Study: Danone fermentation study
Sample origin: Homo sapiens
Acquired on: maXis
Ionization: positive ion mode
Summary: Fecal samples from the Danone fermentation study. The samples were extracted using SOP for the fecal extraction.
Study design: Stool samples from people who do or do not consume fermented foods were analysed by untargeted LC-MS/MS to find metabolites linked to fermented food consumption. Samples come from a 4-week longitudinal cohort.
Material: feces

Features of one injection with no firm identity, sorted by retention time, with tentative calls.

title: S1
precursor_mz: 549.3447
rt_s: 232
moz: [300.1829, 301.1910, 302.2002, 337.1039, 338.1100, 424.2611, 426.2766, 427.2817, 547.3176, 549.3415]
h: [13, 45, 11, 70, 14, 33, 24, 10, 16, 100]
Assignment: C32H45N4O4+; most likely C32H44N4O4 as [M+H]+. No structure assigned. Class: Tetrapyrroles and derivatives. This scan alone may not settle the call. Estimated probability 0.85.
Annotated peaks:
- 549.3415: precursor
- 424.2611: C27H36O4+•
- 337.1039: C18H15N3O4+•
- 301.1910: C18H25N2O2+
- 300.1829: C18H24N2O2+•

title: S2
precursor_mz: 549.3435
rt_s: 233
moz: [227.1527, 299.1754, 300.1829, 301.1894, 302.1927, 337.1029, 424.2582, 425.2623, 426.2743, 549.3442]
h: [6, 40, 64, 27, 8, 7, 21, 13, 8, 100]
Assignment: C32H45N4O4+; most likely C32H44N4O4 as [M+H]+. No structure assigned. Class: Tetrapyrroles and derivatives. This scan alone may not settle the call. Estimated probability 0.89.
Annotated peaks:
- 549.3442: precursor
- 426.2743: C25H36N3O3+
- 424.2582: C25H34N3O3+
- 300.1829: C18H24N2O2+•
- 299.1754: C18H23N2O2+

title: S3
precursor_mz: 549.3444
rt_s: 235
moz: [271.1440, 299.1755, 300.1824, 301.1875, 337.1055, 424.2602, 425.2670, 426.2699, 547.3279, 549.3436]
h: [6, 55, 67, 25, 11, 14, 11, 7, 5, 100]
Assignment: C32H45N4O4+; most likely C32H44N4O4 as [M+H]+. No structure assigned. Class: Tetrapyrroles and derivatives. This scan alone may not settle the call. Estimated probability 0.83.
Annotated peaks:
- 549.3436: precursor
- 425.2670: C27H37O4+
- 424.2602: C27H36O4+•
- 337.1055: C18H15N3O4+•
- 300.1824: C18H24N2O2+•
- 299.1755: C18H23N2O2+
- 271.1440: C16H19N2O2+
